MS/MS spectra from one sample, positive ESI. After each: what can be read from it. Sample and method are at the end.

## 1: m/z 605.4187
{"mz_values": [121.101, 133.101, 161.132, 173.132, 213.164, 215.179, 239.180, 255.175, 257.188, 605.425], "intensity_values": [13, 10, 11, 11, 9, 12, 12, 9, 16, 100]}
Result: Low-mass fragments fit 121.101 C9H13+. No formula scored well. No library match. Retention 10.6 min.

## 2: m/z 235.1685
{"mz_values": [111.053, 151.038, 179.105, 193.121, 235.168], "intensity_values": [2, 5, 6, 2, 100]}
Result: Ion C15H23O2+, likely [M+H]+ of C15H22O2; structure open. Estimated probability 0.79. Retention 9.6 min.
Fragment ions: 179.105: C11H15O2+ (loss of C4H8); 193.121: C12H17O2+ (loss of C3H6); 235.168: C15H23O2+ (precursor)

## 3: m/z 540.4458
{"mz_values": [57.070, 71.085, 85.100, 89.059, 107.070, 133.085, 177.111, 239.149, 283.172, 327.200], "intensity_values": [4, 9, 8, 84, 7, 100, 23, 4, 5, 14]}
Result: [M+NH4]+ of C28H58O8; a weak lead is CCCCCCCCCCCCCCOCCOCCOCCOCCOCCOCCOCCO or something close to it. Class: Organooxygen compounds. Estimated probability 0.58. Retention 10.7 min.
Fragment ions: 57.070: C4H9+; 71.085: C5H11+; 85.100: C6H13+; 107.070: C4H11O3+; 327.200: C14H31O8+
Ranked candidates for C28H58O8 [M+NH4]+: 58% CCCCCCCCCCCCCCOCCOCCOCCOCCOCCOCCOCCO; 42% other

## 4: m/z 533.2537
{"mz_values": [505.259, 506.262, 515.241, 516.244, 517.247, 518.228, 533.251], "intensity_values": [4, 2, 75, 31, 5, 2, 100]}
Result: Tentative composition C33H33N4O3+. Estimated probability 0.60. Retention 10.8 min.
Fragment ions: 515.241: C33H31N4O2+ (loss of H2O); 533.251: C33H33N4O3+ (precursor)

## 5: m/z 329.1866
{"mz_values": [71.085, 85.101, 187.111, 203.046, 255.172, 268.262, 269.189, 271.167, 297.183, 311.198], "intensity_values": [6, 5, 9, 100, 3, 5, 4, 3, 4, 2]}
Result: Low-mass fragments fit 71.085 C5H11+. Tentative formulas, best first: C17H30O4P+ (score 0.15, explains 41%). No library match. Retention 10.0 min.

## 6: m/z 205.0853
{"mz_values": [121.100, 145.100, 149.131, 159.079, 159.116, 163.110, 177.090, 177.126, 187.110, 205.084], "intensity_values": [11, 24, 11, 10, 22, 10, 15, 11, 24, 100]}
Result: Ion formula C12H13O3+; adduct and structure open. Possibly formed in the source. Retention 9.7 min.

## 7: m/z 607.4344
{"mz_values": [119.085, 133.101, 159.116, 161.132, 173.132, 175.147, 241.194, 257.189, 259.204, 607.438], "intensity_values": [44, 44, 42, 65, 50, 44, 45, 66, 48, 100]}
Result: Low-mass fragments fit 173.132 C13H17+, 161.132 C12H17+, 159.116 C12H15+, 133.101 C10H13+, 119.085 C9H11+. Tentative formulas, best first: C39H59O5+ (score 0.42, explains 100%). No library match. Retention 10.7 min.

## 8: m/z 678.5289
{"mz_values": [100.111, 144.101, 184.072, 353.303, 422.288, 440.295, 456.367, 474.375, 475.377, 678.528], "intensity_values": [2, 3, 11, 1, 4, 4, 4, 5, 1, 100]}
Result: Low-mass fragments fit 144.101 C7H14NO2+, 100.111 C6H14N+. No formula scored well. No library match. Retention 10.6 min.

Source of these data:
Source given for the study: environmental samples
Mass spectrometer: LTQ Orbitrap Elite
Study design: Coastal water and aerosol samples were collected near a sewage-polluted river mouth and at a reference site to test whether coastal water pollution transfers to air in sea spray aerosol. Non-targeted LC-MS/MS was used to find chemical links between polluted water and aerosol.
Material: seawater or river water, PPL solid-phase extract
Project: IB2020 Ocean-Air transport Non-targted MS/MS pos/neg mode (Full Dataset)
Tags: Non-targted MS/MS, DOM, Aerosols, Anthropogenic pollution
